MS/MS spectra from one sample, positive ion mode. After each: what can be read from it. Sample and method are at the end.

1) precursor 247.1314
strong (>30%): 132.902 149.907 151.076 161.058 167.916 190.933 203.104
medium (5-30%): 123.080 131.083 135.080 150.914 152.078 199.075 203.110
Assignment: Tentative composition C15H19O3+. A better scan would help confirm this. Some main peaks are unassigned, so the spectrum may be mixed. tR 5.2 min. Energy setting: 15.

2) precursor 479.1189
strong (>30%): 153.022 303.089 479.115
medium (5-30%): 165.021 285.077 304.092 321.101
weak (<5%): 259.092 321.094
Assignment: The ion is C22H23O12+. A better scan would help confirm this. (p = 0.96). tR 5.2 min. Energy setting: 15.
Peaks: m/z 479.115 precursor; m/z 303.089 C16H15O6+; m/z 285.077 C16H13O5+

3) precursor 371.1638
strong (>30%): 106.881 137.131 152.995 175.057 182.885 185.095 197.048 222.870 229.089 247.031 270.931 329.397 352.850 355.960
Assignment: Tentative composition C16H28NaO8+. A better scan would help confirm this. Some main peaks are unassigned, so the spectrum may be mixed. tR 5.4 min. Energy setting: 15.

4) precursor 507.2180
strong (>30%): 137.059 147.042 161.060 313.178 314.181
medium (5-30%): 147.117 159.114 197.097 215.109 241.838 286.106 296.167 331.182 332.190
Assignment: Tentative composition C26H35O10+. This ion alone may not settle the call. tR 5.2 min. Energy setting: 15.

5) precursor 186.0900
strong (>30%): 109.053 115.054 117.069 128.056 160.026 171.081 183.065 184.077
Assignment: Tentative composition C12H12NO+. A better scan would help confirm this. tR 5.6 min. Energy setting: 15.

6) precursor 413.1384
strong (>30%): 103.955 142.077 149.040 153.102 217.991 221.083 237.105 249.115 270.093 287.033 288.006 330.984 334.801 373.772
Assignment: Losses from the precursor: C6H8O6 to 237.105. The spectrum may be mixed. tR 4.7 min. Energy setting: 15.

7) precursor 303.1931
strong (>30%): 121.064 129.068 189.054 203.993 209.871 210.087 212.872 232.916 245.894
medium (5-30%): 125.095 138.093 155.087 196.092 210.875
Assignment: The ion is C19H27O3+. A better scan would help confirm this. Some main peaks are unassigned, so the spectrum may be mixed. tR 4.6 min. Energy setting: 15.

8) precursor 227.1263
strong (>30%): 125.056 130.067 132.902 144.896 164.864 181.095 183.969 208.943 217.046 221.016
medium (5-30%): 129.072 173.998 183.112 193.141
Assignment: Tentative composition C12H19O4+. A better scan would help confirm this. Some main peaks are unassigned, so the spectrum may be mixed. tR 4.8 min. Energy setting: 15.

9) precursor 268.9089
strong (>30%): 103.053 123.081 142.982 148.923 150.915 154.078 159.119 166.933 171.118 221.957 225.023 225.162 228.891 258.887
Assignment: Unknown. tR 5.1 min. Energy setting: 15.

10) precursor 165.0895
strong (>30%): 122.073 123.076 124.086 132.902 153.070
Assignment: Tentative composition C10H13O2+. A better scan would help confirm this. Some main peaks are unassigned, so the spectrum may be mixed. tR 4.8 min. Energy setting: 15.

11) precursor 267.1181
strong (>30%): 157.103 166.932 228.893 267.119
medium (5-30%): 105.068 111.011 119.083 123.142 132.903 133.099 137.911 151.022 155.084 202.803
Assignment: Unassigned. tR 4.9 min. Energy setting: 15.

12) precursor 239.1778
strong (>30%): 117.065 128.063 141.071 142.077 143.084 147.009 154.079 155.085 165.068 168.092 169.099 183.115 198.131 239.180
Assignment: Tentative composition C18H23+. A better scan would help confirm this. Some main peaks are unassigned, so the spectrum may be mixed. tR 4.6 min. Energy setting: 15.

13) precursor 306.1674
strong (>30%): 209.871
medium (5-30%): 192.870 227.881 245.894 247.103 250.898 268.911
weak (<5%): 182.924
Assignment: Tentative composition C17H24NO4+. A better scan would help confirm this. Some main peaks are unassigned, so the spectrum may be mixed. tR 5.5 min. Energy setting: 15.

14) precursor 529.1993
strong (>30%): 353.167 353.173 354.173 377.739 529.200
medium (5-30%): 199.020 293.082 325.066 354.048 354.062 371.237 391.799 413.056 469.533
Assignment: Tentative composition C26H34NaO10+. A better scan would help confirm this. Some main peaks are unassigned, so the spectrum may be mixed. tR 5.3 min. Energy setting: 15.

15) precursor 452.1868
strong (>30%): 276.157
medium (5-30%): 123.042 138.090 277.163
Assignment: C22H30NO9+; most likely C22H29NO9 as [M+H]+. No structure assigned. (p = 0.90). tR 4.7 min. Energy setting: 15.
Candidates for C22H29NO9 [M+H]+, with the chance of each: 8% O=C(O)C1OC(Oc2cc(CCC=CC(=O)N3CCCCC3)ccc2O)C(O)C(O)C1O (in silico); 3% O=C(O)C1OC(Oc2ccc(CCC=CC(=O)N3CCCCC3)cc2O)C(O)C(O)C1O (in silico); 89% none of these
Peaks: m/z 138.090 C8H12NO+

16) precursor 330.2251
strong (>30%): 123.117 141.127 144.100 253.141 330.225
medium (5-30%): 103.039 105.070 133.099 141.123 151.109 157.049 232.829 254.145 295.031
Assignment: Tentative composition C17H32NO5+. A better scan would help confirm this. tR 5.0 min. Energy setting: 15.

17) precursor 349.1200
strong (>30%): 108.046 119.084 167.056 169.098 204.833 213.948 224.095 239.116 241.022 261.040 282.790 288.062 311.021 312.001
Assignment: Fragments with one fitting formula: 108.046 C6H6NO+. tR 5.5 min. Energy setting: 15.

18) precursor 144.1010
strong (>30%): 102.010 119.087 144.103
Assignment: Tentative composition C7H14NO2+. A better scan would help confirm this. Some main peaks are unassigned, so the spectrum may be mixed. The spectrum may be mixed. tR 5.4 min. Energy setting: 15.

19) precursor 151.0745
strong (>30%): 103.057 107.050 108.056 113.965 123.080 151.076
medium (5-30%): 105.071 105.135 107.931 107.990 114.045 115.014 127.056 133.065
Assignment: C9H11O2+; most likely C9H10O2 as [M+H]+. No structure assigned. (p = 0.86). tR 5.2 min. Energy setting: 15.
Peaks: m/z 151.076 precursor; m/z 133.065 C9H9O+ (H2O lost); m/z 123.080 C8H11O+ (CO lost); m/z 107.050 C7H7O+ (C2H4O lost); m/z 105.071 C8H9+ (CH2O2 lost)

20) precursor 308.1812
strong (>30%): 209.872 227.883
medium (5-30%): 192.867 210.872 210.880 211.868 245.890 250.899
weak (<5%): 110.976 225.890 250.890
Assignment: Tentative composition C15H27NNaO4+. This ion alone may not settle the call. Some main peaks are unassigned, so the spectrum may be mixed. tR 4.9 min. Energy setting: 15.

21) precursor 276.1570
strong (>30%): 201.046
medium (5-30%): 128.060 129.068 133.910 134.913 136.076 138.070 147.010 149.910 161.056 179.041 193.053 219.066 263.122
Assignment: The ion is C16H22NO3+. A better scan would help confirm this. Some main peaks are unassigned, so the spectrum may be mixed. tR 5.6 min. Energy setting: 15.

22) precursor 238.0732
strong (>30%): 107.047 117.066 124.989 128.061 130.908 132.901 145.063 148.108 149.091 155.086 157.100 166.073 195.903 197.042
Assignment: Not annotated. tR 5.7 min. Energy setting: 15.

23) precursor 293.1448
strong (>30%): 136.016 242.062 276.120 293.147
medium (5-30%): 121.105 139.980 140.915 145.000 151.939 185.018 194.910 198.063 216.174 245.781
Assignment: Losses from the precursor: NH3 to 276.120. tR 5.6 min. Energy setting: 15.

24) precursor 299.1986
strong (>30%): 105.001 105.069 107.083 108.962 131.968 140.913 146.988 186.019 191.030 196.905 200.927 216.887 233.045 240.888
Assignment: The ion is C20H27O2+. A better scan would help confirm this. Some main peaks are unassigned, so the spectrum may be mixed. tR 4.9 min. Energy setting: 15.

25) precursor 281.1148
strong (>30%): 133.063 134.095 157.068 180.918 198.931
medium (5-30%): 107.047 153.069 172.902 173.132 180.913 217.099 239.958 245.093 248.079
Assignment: The ion is C18H17O3+. A better scan would help confirm this. Some main peaks are unassigned, so the spectrum may be mixed. tR 5.1 min. Energy setting: 15.

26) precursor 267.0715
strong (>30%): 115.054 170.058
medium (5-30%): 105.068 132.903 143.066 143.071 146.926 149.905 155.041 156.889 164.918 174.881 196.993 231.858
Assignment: Tentative composition C13H12N2NaO3+. A better scan would help confirm this. Some main peaks are unassigned, so the spectrum may be mixed. tR 5.3 min. Energy setting: 15.

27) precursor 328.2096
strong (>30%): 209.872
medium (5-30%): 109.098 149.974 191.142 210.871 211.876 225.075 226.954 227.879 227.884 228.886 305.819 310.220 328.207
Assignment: Tentative composition C17H30NO5+. This ion alone may not settle the call. Some main peaks are unassigned, so the spectrum may be mixed. tR 5.5 min. Energy setting: 15.

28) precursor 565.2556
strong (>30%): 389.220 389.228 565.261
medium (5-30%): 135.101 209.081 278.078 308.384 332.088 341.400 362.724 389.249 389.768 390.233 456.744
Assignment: Formula candidates: C29H42O9P+ (64% of fragment height). Losses from the precursor: C6H8O6 to 389.228. Fragments with one fitting formula: 135.101 C6H15O3+. tR 5.7 min. Energy setting: 15.

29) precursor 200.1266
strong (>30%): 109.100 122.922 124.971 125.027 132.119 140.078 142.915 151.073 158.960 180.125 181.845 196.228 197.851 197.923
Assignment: Tentative composition C10H18NO3+. A better scan would help confirm this. Some main peaks are unassigned, so the spectrum may be mixed. tR 5.6 min. Energy setting: 15.

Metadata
Instrument: Waters SYNAPT G2-S
